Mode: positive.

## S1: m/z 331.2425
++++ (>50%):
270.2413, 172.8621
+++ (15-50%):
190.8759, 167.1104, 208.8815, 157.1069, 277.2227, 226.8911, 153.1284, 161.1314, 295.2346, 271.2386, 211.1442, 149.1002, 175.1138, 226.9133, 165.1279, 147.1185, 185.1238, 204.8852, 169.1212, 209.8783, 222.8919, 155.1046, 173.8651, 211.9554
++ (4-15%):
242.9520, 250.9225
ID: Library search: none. No formula scored well. Small ions: 153.1284 C10H17O+. RT 5.9 min.

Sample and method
Extract: acetonitrile
Medium: 10% cheese curd agar
Method: Bruker compact qTOF, 90% methanol
Run type: medium control
Project: 20200311 Pseudomonas psychrophila sp JB418 MS2
Tags: Pseudomonas psychrophila
